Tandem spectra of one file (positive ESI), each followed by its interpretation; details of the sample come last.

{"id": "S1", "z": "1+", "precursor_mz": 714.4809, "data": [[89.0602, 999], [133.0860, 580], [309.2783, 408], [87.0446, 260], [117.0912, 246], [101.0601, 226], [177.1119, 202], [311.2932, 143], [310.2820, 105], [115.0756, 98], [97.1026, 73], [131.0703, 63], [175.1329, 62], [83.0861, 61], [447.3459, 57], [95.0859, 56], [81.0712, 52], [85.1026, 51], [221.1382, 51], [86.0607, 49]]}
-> Small ions: 117.0912 C6H13O2+, 115.0756 C6H11O2+, 101.0601 C5H9O2+, 95.0859 C7H11+, 89.0602 C4H9O2+, 87.0446 C4H7O2+, 83.0861 C6H11+. Eluted at 328 s.

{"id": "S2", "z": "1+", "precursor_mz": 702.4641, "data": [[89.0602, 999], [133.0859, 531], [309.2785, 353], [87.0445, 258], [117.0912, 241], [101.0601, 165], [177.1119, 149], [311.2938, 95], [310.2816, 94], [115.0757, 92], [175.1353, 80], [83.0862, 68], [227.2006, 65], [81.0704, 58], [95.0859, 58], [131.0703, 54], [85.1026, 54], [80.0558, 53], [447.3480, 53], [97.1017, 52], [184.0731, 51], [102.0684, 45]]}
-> Small ions: 117.0912 C6H13O2+, 115.0757 C6H11O2+, 101.0601 C5H9O2+, 97.1017 C7H13+, 95.0859 C7H11+, 89.0602 C4H9O2+, 87.0445 C4H7O2+, 83.0862 C6H11+, 81.0704 C6H9+. Eluted at 328 s.

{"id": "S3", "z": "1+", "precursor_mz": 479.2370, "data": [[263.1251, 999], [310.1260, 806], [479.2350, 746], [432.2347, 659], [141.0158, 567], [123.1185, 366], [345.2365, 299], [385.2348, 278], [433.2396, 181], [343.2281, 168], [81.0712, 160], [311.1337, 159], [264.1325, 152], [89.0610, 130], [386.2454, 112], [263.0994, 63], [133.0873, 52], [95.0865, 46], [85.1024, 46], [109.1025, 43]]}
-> Ion C22H36N2NaO8+, likely [M+Na]+ of C22H36N2O8; structure open. Eluted at 329 s.
Annotated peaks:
- 85.1024 C6H13+
- 95.0865 C7H11+
- 109.1025 C8H13+
- 133.0873 C6H13O3+
- 141.0158 C4H6NaO4+
- 310.1260 C13H21NNaO6+
- 385.2348 C19H33N2O6+ (C3H3NaO2 lost)
- 479.2350 C22H36N2NaO8+ (precursor)

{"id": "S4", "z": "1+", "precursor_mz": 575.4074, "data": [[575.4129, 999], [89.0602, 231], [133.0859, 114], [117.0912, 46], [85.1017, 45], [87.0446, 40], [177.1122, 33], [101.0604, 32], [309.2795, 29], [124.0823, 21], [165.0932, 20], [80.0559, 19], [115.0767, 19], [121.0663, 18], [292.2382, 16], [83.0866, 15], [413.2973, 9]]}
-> Small ions: 117.0912 C6H13O2+, 101.0604 C5H9O2+, 89.0602 C4H9O2+, 87.0446 C4H7O2+, 85.1017 C6H13+. Eluted at 338 s.

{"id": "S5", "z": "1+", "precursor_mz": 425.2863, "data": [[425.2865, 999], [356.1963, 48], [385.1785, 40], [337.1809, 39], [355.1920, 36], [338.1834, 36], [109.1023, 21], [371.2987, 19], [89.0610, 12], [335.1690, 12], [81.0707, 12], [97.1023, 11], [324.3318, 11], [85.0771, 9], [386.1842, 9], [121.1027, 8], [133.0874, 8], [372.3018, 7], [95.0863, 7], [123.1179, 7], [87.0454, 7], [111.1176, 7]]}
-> Small ions: 111.1176 C8H15+, 95.0863 C7H11+, 81.0707 C6H9+. Eluted at 345 s.

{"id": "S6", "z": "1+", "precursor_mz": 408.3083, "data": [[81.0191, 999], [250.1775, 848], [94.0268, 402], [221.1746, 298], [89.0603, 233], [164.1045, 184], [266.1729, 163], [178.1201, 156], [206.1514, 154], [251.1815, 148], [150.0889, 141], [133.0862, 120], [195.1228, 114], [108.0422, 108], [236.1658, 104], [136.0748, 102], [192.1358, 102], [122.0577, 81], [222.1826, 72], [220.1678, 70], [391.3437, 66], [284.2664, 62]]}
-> Small ions: 133.0862 C6H13O3+, 89.0603 C4H9O2+. Eluted at 349 s.

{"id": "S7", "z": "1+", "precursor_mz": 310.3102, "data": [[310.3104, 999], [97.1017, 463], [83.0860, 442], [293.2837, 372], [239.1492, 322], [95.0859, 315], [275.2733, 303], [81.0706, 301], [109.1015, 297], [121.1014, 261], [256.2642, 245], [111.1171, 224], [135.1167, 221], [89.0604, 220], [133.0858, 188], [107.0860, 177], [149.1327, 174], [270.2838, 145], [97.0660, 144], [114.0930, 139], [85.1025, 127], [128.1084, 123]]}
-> Ion C20H40NO+, likely [M+H]+ of C20H39NO; structure open. Eluted at 357 s.
Annotated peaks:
- 81.0706 C6H9+
- 83.0860 C6H11+
- 95.0859 C7H11+
- 97.0660 C6H9O+
- 97.1017 C7H13+
- 107.0860 C8H11+
- 109.1015 C8H13+
- 111.1171 C8H15+
- 121.1014 C9H13+
- 135.1167 C10H15+
- 149.1327 C11H17+
- 256.2642 C16H34NO+ (C4H6 lost)
- 275.2733 C20H35+ (H2O + NH3 lost)
- 293.2837 C20H37O+ (NH3 lost)
- 310.3104 C20H40NO+ (precursor)

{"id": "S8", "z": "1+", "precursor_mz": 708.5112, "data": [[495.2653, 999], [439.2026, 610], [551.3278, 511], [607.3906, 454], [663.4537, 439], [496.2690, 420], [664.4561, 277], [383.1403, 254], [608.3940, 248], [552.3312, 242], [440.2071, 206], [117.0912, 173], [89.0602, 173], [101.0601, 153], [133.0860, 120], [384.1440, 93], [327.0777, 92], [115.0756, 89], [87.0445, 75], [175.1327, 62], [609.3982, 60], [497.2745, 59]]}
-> Precursor loses C2H7N to 663.4537. Small ions: 117.0912 C6H13O2+, 115.0756 C6H11O2+, 101.0601 C5H9O2+, 89.0602 C4H9O2+, 87.0445 C4H7O2+. Eluted at 362 s.

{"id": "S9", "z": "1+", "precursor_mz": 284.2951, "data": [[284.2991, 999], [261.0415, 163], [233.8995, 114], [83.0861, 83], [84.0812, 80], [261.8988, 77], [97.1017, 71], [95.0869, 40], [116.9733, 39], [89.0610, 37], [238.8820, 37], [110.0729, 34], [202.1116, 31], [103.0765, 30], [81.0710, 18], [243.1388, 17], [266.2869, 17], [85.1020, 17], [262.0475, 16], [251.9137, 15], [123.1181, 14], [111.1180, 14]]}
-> Small ions: 97.1017 C7H13+, 85.1020 C6H13+, 84.0812 C5H10N+, 83.0861 C6H11+. Eluted at 373 s.

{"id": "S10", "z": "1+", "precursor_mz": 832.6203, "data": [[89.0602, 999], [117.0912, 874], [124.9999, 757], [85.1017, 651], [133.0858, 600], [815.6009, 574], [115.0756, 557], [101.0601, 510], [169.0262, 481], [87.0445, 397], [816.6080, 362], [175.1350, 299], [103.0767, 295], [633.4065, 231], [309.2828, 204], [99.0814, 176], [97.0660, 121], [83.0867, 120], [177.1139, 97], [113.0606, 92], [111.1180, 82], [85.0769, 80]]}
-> Small ions: 117.0912 C6H13O2+, 115.0756 C6H11O2+, 113.0606 C6H9O2+, 101.0601 C5H9O2+, 99.0814 C6H11O+, 89.0602 C4H9O2+, 87.0445 C4H7O2+, 85.1017 C6H13+, 85.0769 C4H9N2+. Eluted at 383 s.

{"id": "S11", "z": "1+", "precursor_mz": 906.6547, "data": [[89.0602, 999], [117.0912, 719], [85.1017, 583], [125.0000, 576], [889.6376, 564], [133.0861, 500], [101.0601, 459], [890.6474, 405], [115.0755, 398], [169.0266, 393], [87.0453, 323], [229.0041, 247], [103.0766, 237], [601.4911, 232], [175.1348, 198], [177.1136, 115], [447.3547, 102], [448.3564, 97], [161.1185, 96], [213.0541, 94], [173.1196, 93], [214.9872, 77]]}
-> Small ions: 133.0861 C6H13O3+, 117.0912 C6H13O2+, 115.0755 C6H11O2+, 101.0601 C5H9O2+, 89.0602 C4H9O2+, 85.1017 C6H13+. Eluted at 386 s.

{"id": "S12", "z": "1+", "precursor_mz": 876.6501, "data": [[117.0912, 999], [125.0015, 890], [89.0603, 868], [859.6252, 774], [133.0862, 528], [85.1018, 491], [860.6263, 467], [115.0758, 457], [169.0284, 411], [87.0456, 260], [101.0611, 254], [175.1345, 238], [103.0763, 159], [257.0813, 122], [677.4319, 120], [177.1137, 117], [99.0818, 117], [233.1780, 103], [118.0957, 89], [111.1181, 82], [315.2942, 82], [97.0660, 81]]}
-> Precursor loses NH3 to 859.6252. Small ions: 133.0862 C6H13O3+, 117.0912 C6H13O2+, 115.0758 C6H11O2+, 103.0763 C5H11O2+, 89.0603 C4H9O2+, 85.1018 C6H13+. Eluted at 406 s.

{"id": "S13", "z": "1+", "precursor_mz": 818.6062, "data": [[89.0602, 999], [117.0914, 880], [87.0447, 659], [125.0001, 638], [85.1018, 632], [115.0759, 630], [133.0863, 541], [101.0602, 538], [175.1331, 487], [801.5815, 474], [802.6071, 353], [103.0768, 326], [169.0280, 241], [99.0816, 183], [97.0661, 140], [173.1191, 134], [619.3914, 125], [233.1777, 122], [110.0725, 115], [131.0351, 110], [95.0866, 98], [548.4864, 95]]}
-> Precursor loses NH3 to 801.5815. Small ions: 133.0863 C6H13O3+, 117.0914 C6H13O2+, 115.0759 C6H11O2+, 101.0602 C5H9O2+, 89.0602 C4H9O2+, 87.0447 C4H7O2+, 85.1018 C6H13+. Eluted at 406 s.

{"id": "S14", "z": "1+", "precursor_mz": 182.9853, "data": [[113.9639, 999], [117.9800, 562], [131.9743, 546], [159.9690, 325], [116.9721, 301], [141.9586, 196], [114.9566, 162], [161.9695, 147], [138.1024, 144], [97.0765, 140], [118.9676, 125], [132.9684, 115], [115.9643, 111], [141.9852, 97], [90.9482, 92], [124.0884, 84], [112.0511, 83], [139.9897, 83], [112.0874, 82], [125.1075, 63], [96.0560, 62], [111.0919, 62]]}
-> Likely inorganic or metal-containing ion. Eluted at 408 s.

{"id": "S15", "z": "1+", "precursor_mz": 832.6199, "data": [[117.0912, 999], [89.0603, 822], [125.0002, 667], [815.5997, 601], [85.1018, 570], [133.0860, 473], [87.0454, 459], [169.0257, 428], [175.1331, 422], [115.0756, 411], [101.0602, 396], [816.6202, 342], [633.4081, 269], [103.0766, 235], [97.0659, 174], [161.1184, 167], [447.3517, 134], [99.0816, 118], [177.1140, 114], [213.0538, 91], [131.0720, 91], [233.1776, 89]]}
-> Small ions: 161.1184 C8H17O3+, 117.0912 C6H13O2+, 115.0756 C6H11O2+, 101.0602 C5H9O2+, 89.0603 C4H9O2+, 85.1018 C6H13+. Eluted at 409 s.

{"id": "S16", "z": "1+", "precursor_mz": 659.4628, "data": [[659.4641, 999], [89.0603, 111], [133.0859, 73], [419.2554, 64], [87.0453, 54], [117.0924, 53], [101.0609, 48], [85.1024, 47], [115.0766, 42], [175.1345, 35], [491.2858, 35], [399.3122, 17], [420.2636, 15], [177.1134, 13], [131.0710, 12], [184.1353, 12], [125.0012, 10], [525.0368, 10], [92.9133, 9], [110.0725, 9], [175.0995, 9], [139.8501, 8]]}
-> Small ions: 131.0710 C6H11O3+, 89.0603 C4H9O2+. Eluted at 429 s.

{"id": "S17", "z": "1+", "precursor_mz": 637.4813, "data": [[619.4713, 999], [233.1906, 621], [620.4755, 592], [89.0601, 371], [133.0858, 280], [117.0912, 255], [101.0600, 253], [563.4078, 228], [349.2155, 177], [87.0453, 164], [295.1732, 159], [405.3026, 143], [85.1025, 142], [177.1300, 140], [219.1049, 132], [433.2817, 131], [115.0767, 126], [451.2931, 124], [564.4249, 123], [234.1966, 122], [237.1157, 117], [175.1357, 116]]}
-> Precursor loses H2O to 619.4713. Small ions: 117.0912 C6H13O2+, 101.0600 C5H9O2+, 89.0601 C4H9O2+. Eluted at 430 s.

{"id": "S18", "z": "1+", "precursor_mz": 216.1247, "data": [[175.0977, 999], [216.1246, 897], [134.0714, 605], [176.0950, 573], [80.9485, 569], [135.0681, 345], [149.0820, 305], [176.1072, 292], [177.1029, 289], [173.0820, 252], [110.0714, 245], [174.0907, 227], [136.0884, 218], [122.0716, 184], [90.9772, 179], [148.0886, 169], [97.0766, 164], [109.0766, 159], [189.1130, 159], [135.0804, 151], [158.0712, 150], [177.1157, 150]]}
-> Tentative composition C11H14N5+. This spectrum alone may not be enough to confirm it. Eluted at 452 s.

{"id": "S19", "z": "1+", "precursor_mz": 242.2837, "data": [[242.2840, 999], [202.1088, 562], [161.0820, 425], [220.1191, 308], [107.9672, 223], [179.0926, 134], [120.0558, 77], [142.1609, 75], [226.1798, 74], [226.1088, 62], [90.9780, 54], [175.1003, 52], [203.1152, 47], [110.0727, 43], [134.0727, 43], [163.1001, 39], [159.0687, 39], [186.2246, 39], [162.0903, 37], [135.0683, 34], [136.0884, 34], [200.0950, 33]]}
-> Tentative composition C16H36N+. Some main peaks are unassigned, so the spectrum may be mixed. Eluted at 454 s.

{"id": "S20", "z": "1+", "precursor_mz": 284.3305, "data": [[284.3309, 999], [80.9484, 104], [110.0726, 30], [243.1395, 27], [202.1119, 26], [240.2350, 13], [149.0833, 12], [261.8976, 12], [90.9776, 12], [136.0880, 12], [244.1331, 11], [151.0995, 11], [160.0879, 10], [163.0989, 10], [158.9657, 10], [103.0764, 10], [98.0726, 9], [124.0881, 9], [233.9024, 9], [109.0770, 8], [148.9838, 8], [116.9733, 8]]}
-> Tentative composition C19H42N+. This scan alone may not settle the call. Eluted at 456 s.

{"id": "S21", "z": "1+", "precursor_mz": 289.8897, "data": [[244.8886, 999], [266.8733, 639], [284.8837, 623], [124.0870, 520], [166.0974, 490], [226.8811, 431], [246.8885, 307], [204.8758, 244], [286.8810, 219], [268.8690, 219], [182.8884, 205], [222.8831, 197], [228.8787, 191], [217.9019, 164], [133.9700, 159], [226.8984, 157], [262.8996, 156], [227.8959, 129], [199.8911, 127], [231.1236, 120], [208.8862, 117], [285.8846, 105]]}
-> Likely inorganic or metal-containing ion. Eluted at 470 s.

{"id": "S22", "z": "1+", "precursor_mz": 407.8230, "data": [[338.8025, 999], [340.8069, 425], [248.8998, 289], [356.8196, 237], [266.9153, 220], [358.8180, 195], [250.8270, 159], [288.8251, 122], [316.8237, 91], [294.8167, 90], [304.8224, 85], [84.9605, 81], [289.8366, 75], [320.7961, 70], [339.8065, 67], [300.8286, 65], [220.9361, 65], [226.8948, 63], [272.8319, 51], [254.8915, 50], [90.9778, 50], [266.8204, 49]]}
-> Likely inorganic or metal-containing ion. Eluted at 473 s.

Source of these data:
Organism: Homo sapiens
Acquired on: Q Exactive
Preparation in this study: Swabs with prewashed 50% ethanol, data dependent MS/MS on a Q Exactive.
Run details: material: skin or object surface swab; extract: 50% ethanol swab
Data set: MS Group 4 Person 4.1 through 4.4
MassIVE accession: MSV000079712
